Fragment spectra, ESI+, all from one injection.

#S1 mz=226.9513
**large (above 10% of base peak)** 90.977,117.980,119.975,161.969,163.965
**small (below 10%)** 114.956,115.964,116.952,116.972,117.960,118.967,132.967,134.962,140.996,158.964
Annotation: Likely inorganic or metal-containing ion. Confidence 0.80. Retention time: 403 s.

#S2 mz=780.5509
**large (above 10% of base peak)** 86.096 [C5H12N+],146.982,184.073 [C5H15NO4P+]
**small (below 10%)** 57.070 [C4H9+],67.054 [C5H7+],71.086 [C5H11+],81.070 [C6H9+],95.085 [C7H11+],125.000 [C2H6O4P+],597.484,599.498
Annotation: Likely the lipid PC 36:5 (C44H78NO8P, [M+H]+). Confidence 0.80. Retention time: 408 s.

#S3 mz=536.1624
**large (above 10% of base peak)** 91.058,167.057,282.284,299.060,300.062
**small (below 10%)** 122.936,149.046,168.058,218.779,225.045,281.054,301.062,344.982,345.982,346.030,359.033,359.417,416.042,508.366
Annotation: Likely siloxane background ion. Confidence 0.95. Retention time: 397 s.

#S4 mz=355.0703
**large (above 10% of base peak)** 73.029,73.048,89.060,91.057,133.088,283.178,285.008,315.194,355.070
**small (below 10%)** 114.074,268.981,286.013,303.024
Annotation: Best ion formula, uncertain: C26H11O2+. Possibly formed in the source. Much of the strong signal is not assigned to this ion. Retention time: 407 s.

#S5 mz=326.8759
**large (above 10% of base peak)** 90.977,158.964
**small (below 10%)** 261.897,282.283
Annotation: Likely inorganic or metal-containing ion. Confidence 0.80. Retention time: 398 s.

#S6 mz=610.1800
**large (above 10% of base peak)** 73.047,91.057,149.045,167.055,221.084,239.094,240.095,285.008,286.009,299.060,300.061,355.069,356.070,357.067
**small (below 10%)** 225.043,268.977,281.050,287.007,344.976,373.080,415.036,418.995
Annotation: Likely siloxane background ion. Confidence 0.95. Retention time: 405 s.

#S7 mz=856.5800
**large (above 10% of base peak)** 86.096 [C5H12N+],146.982 [C2H5NaO4P+],673.531
**small (below 10%)** 57.071 [C4H9+],67.055 [C5H7+],79.055 [C6H7+],91.054 [C7H7+],131.086 [C10H11+],674.526
Annotation: Likely the lipid PC 40:6 (C48H84NO8P, [M+Na]+). Confidence 0.90. Retention time: 401 s.

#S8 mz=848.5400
**large (above 10% of base peak)** 86.096 [C5H12N+],146.982 [C2H5NaO4P+],184.076 [C12H10NO+],597.486,780.556
**small (below 10%)** 57.071 [C4H9+],71.086 [C5H11+],81.071 [C6H9+],83.086 [C6H11+],95.086 [C7H11+],598.498,599.513,721.489,781.575,782.578
Annotation: Best ion formula, uncertain: C45H80NNaO10P+. Another ion of the same compound would help confirm this. Confidence 0.72. Retention time: 412 s.

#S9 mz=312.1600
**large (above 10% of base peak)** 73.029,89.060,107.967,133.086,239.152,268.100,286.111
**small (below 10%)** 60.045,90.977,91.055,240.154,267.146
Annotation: No formula scored well. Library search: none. Retention time: 409 s.

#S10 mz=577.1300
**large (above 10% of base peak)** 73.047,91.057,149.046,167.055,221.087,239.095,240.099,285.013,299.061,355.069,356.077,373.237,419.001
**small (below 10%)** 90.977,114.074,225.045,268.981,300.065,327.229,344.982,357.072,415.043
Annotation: Likely siloxane background ion. Confidence 0.95. Retention time: 407 s.

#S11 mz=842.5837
**large (above 10% of base peak)** 86.096 [C5H12N+],146.982,184.073 [C5H15NO4P+]
**small (below 10%)** 57.071 [C4H9+],67.055 [C5H7+],69.070 [C5H9+],83.086 [C6H11+],95.086 [C7H11+],128.017,224.889,576.263,769.706
Annotation: A weak lead: PC 38:4;O2, C46H84NO10P, [M+H]+. Confidence 0.56. Retention time: 397 s.

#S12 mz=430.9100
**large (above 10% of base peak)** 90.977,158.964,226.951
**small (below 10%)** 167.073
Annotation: Likely inorganic or metal-containing ion. Confidence 0.80. Retention time: 409 s.

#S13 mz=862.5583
**large (above 10% of base peak)** 86.096 [C5H12N+],146.982 [C2H5NaO4P+],184.073
**small (below 10%)** 67.055 [C5H7+],95.086 [C7H11+],109.102 [C8H13+],112.936,143.889,167.148,303.023,505.037,746.076,857.290
Annotation: Best ion formula, uncertain: C46H82NNaO10P+. Another ion of the same compound would help confirm this. Confidence 0.70. Retention time: 411 s.

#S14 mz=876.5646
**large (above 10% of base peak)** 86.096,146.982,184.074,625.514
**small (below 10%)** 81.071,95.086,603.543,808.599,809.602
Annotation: No formula scored well. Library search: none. Retention time: 406 s.

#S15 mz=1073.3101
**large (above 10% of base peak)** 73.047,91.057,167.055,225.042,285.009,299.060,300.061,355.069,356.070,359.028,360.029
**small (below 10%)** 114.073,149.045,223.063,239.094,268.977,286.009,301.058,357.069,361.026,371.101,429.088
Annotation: Likely siloxane background ion. Confidence 0.95. Retention time: 404 s.

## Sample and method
Acquired on: Q Exactive
Preparation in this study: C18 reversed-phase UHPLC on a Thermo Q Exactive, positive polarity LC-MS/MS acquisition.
Run details: run type: pooled QC; method: C18 RP-UHPLC, positive mode, Q Exactive
Data set: ONR HumanStudy
Tags: Sleep
